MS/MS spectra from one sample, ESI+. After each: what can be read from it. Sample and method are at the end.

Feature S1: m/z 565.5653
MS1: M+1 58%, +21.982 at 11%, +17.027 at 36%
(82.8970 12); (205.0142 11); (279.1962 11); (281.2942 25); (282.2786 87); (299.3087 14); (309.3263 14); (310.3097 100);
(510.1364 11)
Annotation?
[M+H]+ of C36H72N2O2; a weak lead is N-[2-(hexadecanoylamino)ethyl]octadecanamide, CCCCCCCCCCCCCCCCCC(=O)NCCNC(=O)CCCCCCCCCCCCCCC or something close to it. Estimated probability 0.52. Observed at 0.6 min. Collision energy 50.
Candidates for C36H72N2O2 [M+H]+, with the chance of each: 0.42 N-[2-(hexadecanoylamino)ethyl]octadecanamide, CCCCCCCCCCCCCCCCCC(=O)NCCNC(=O)CCCCCCCCCCCCCCC; 0.58 none of these
Peaks: 310.3097 = C20H40NO+; 309.3263 = C20H41N2+; 282.2786 = C18H36NO+; 281.2942 = C18H37N2+

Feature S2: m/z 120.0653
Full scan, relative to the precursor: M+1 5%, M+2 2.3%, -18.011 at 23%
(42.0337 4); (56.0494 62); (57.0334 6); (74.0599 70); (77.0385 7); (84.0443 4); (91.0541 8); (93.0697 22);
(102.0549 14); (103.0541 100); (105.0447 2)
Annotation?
Composition C4H10NO3+; not identified further. Likely class: Carboxylic acids and derivatives. Estimated probability 1.00. Observed at 0.7 min. Collision energy 50.
Peaks: 102.0549 = C4H8NO2+ (H2O lost); 74.0599 = C3H8NO+ (CH2O2 lost); 57.0334 = C3H5O+ (CH5NO2 lost); 56.0494 = C3H6N+ (CH2O2 + H2O lost)

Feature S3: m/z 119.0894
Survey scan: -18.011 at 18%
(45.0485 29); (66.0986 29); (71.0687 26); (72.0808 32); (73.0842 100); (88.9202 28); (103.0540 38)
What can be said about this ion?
Composition C5H12NO2+; not identified further. The selected precursor is its M+1 isotope peak. Observed at 0.6 min. Collision energy 50.

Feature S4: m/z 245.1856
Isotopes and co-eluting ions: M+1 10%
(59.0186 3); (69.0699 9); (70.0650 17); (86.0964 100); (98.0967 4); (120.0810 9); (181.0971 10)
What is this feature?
[M+H]+ of C12H24N2O3; a weak lead is H-Leu-Ile-OH, CCC(C)C(NC(=O)C(N)CC(C)C)C(=O)O or something close to it. Likely class: Carboxylic acids and derivatives. Estimated probability 0.57. Observed at 0.6 min. Collision energy 50.
Peaks: 120.0810 = C8H10N+; 86.0964 = C5H12N+; 70.0650 = C4H8N+; 69.0699 = C5H9+

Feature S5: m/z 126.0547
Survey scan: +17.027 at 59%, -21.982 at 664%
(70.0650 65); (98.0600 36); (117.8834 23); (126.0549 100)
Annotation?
C6H8NO2+; most likely C6H7NO2 as [M+H]+. No structure assigned. Estimated probability 0.77. Observed at 0.7 min. Collision energy 50.
Peaks: 126.0549 = C6H8NO2+ (precursor); 98.0600 = C5H8NO+ (CO lost); 70.0650 = C4H8N+ (C2O2 lost)

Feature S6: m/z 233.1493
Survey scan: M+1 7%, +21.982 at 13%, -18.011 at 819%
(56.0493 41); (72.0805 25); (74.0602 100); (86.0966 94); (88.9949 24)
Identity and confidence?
C10H21N2O4+; most likely C10H20N2O4 as [M+H]+. No structure assigned. Likely class: Carboxylic acids and derivatives. Estimated probability 0.87. Observed at 0.6 min. Collision energy 50.
Peaks: 86.0966 = C5H12N+; 74.0602 = C3H8NO+; 72.0805 = C4H10N+; 56.0493 = C3H6N+

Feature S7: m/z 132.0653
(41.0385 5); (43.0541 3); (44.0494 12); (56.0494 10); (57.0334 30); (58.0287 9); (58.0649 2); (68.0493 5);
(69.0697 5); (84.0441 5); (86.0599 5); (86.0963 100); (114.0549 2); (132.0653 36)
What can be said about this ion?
Composition C5H10NO3+; not identified further. Much of the strong signal is not assigned to this ion. The spectrum may be mixed. Observed at 0.6 min. Collision energy 50.

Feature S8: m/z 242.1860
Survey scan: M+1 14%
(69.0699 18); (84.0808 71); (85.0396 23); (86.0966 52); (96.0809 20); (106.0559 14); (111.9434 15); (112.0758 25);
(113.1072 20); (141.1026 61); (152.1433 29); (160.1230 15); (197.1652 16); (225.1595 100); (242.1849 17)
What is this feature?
C12H24N3O2+; most likely C12H23N3O2 as [M+H]+. No structure assigned. Estimated probability 0.74. Observed at 0.6 min. Collision energy 50.
Candidates for C12H23N3O2 [M+H]+, with the chance of each: 0.34 3-(4-aminobutyl)-6-(2-methylpropyl)piperazine-2,5-dione, CC(C)CC1NC(=O)C(CCCCN)NC1=O; 0.12 3-(4-aminobutyl)-6-[(2S)-butan-2-yl]piperazine-2,5-dione, CCC(C)C1NC(=O)C(CCCCN)NC1=O (in silico); 0.54 none of these
Peaks: 242.1849 = C12H24N3O2+ (precursor); 225.1595 = C12H21N2O2+ (NH3 lost); 197.1652 = C11H21N2O+ (CH3NO lost); 152.1433 = C10H18N+ (C2H6N2O2 lost); 141.1026 = C7H13N2O+; 113.1072 = C6H13N2+; 112.0758 = C6H10NO+; 96.0809 = C6H10N+; 86.0966 = C5H12N+; 85.0396 = C3H5N2O+; 84.0808 = C5H10N+; 69.0699 = C5H9+

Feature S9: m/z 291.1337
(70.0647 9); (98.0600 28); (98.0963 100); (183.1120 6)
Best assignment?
C15H19N2O4+; most likely C15H18N2O4 as [M+H]+. No structure assigned. Estimated probability 0.88. The spectrum may be mixed. Observed at 0.6 min. Collision energy 50.
Peaks: 183.1120 = C9H15N2O2+; 98.0963 = C6H12N+; 98.0600 = C5H8NO+; 70.0647 = C4H8N+

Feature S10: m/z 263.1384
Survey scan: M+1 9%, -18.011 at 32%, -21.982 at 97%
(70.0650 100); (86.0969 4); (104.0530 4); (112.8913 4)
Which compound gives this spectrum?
C14H19N2O3+; most likely C14H18N2O3 as [M+H]+. No structure assigned. A better scan would help confirm this. Estimated probability 0.81. Observed at 0.6 min. Collision energy 50.
Candidates for C14H18N2O3 [M+H]+, with the chance of each: 0.10 Prolylyphenylalanine, O=C(O)C(Cc1ccccc1)NC(=O)C1CCCN1; 0.90 none of these
Peaks: 86.0969 = C5H12N+; 70.0650 = C4H8N+

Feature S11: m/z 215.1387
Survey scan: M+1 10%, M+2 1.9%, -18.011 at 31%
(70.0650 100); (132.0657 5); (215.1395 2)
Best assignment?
Likely H-Pro-Val-OH, CC(C)C(NC(=O)C1CCCN1)C(=O)O or a close isomer (C10H18N2O3, [M+H]+). Likely class: Carboxylic acids and derivatives. Estimated probability 0.77. Observed at 0.6 min. Collision energy 50.
Candidates for C10H18N2O3 [M+H]+, with the chance of each: 0.77 H-Pro-Val-OH, CC(C)C(NC(=O)C1CCCN1)C(=O)O; 0.23 none of these
Peaks: 215.1395 = C10H19N2O3+ (precursor); 132.0657 = C5H10NO3+ (C5H9N lost); 70.0650 = C4H8N+

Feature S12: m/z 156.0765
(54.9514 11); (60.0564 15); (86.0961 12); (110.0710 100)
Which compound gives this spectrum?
C6H10N3O2+; most likely C6H9N3O2 as [M+H]+. No structure assigned. Estimated probability 0.85. The spectrum may be mixed. Observed at 0.6 min. Collision energy 50.
Candidates for C6H9N3O2 [M+H]+, with the chance of each: 0.37 histidine, NC(Cc1c[nH]cn1)C(=O)O; 0.63 none of these
Peaks: 110.0710 = C5H8N3+ (CH2O2 lost)

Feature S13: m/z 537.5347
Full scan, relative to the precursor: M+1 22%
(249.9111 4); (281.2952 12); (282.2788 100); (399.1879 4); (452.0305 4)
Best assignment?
[M+H]+ of C34H68N2O2; a weak lead is N-[2-(hexadecanoylamino)ethyl]hexadecanamide, CCCCCCCCCCCCCCCC(=O)NCCNC(=O)CCCCCCCCCCCCCCC or something close to it. Likely class: Fatty Acyls. Estimated probability 0.55. Observed at 0.6 min. Collision energy 50.
Candidates for C34H68N2O2 [M+H]+, with the chance of each: 0.55 N-[2-(hexadecanoylamino)ethyl]hexadecanamide, CCCCCCCCCCCCCCCC(=O)NCCNC(=O)CCCCCCCCCCCCCCC; 0.07 2-hexyl-N-[2-(2-hexyldecanoylamino)ethyl]decanamide, CCCCCCCCC(CCCCCC)C(=O)NCCNC(=O)C(CCCCCC)CCCCCCCC; 0.38 none of these
Peaks: 282.2788 = C18H36NO+; 281.2952 = C18H37N2+

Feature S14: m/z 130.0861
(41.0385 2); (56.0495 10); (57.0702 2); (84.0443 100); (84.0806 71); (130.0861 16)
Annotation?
[M+H]+ of C6H11NO2; best candidate, uncertain: Pipecolic acid, O=C(O)C1CCCCN1. Estimated probability 0.70. The spectrum may be mixed. Observed at 0.6 min. Collision energy 50.
Candidates for C6H11NO2 [M+H]+, with the chance of each: 0.70 Pipecolic acid, O=C(O)C1CCCCN1; 0.30 none of these
Peaks: 130.0861 = C6H12NO2+ (precursor); 84.0806 = C5H10N+ (CH2O2 lost); 84.0443 = C4H6NO+ (C2H6O lost); 56.0495 = C3H6N+ (C3H6O2 lost)

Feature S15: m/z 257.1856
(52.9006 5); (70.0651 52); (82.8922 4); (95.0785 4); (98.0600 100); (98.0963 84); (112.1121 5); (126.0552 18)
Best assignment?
Tentative composition C13H25N2O3+. Estimated probability 0.83. The spectrum may be mixed. Observed at 0.6 min. Collision energy 50.
Peaks: 126.0552 = C6H8NO2+; 112.1121 = C7H14N+; 98.0963 = C6H12N+; 98.0600 = C5H8NO+; 70.0651 = C4H8N+

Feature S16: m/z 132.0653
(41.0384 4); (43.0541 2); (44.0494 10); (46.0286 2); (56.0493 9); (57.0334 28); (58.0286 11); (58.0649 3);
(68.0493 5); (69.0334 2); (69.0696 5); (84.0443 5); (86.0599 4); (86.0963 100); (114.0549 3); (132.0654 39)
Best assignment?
Composition C5H10NO3+; not identified further. Much of the strong signal is not assigned to this ion. The spectrum may be mixed. Observed at 0.7 min. Collision energy 50.

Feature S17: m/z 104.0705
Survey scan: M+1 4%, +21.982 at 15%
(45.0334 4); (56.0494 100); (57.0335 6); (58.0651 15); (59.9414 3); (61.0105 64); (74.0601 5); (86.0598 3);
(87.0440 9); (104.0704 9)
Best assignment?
C4H10NO2+; most likely C4H9NO2 as [M+H]+. No structure assigned. Estimated probability 0.86. Observed at 0.6 min. Collision energy 50.
Candidates for C4H9NO2 [M+H]+, with the chance of each: 0.11 (3-aminooxetan-3-yl)methanol, NC1(CO)COC1; 0.89 none of these
Peaks: 104.0704 = C4H10NO2+ (precursor); 87.0440 = C4H7O2+ (NH3 lost); 74.0601 = C3H8NO+ (CH2O lost); 58.0651 = C3H8N+ (CH2O2 lost); 57.0335 = C3H5O+ (CH5NO lost); 56.0494 = C3H6N+ (CH4O2 lost); 45.0334 = C2H5O+ (C2H5NO lost)

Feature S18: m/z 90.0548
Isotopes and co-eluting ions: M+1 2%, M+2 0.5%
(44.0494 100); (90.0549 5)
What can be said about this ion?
[M+H]+ of C3H7NO2; best candidate, uncertain: Alanine, CC(N)C(=O)O. Likely class: Carboxylic acids and derivatives. Estimated probability 0.51. Observed at 0.7 min. Collision energy 50.
Candidates for C3H7NO2 [M+H]+, with the chance of each: 0.51 Alanine, CC(N)C(=O)O; 0.13 Sarcosine, CNCC(=O)O; 0.36 none of these
Peaks: 90.0549 = C3H8NO2+ (precursor); 44.0494 = C2H6N+ (CH2O2 lost)

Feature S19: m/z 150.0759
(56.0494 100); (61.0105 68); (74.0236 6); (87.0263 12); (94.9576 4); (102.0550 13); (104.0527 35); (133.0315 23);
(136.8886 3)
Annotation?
C5H12NO4+; most likely C5H11NO4 as [M+H]+. No structure assigned. Much of the strong signal is not assigned to this ion. The spectrum may be mixed. Observed at 0.6 min. Collision energy 50.

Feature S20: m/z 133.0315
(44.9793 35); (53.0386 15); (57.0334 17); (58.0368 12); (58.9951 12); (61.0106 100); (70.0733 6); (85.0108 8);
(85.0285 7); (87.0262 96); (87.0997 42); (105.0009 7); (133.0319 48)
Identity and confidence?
C5H9O2S+; most likely C5H8O2S as [M+H]+. No structure assigned. Estimated probability 0.73. The spectrum may be mixed. Observed at 0.6 min. Collision energy 50.
Candidates for C5H8O2S [M+H]+, with the chance of each: 0.19 3-methylsulfanyloxolan-2-one, CSC1CCOC1=O; 0.81 none of these
Peaks: 133.0319 = C5H9O2S+ (precursor); 105.0009 = C3H5O2S+ (C2H4 lost); 87.0262 = C4H7S+ (CH2O2 lost); 85.0285 = C4H5O2+ (CH4S lost); 85.0108 = C4H5S+ (CH4O2 lost); 61.0106 = C2H5S+ (C3H4O2 lost); 58.9951 = C2H3S+ (C3H6O2 lost); 57.0334 = C3H5O+ (C2H4OS lost); 53.0386 = C4H5+ (CH4O2S lost); 44.9793 = CHS+ (C4H8O2 lost)

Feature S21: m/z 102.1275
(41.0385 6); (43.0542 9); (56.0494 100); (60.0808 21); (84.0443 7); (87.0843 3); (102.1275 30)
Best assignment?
C6H16N+; most likely C6H15N as [M+H]+. No structure assigned. The spectrum may be mixed. Observed at 0.6 min. Collision energy 50.

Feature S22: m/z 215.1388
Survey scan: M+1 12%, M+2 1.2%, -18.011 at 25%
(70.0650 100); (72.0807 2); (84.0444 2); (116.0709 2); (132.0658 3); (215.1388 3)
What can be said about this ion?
Likely H-Pro-Val-OH, CC(C)C(NC(=O)C1CCCN1)C(=O)O or a close isomer (C10H18N2O3, [M+H]+). Likely class: Carboxylic acids and derivatives. Estimated probability 0.78. Observed at 0.7 min. Collision energy 50.
Candidates for C10H18N2O3 [M+H]+, with the chance of each: 0.78 H-Pro-Val-OH, CC(C)C(NC(=O)C1CCCN1)C(=O)O; 0.22 none of these
Peaks: 215.1388 = C10H19N2O3+ (precursor); 70.0650 = C4H8N+

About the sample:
Organism or sample type: Escherichia coli
Acquired on: Thermo Orbitrap Exploris 240
Sample: strain: clinical isolate; dose: 4x MIC; material: culture supernatant; time: 2 h
Study: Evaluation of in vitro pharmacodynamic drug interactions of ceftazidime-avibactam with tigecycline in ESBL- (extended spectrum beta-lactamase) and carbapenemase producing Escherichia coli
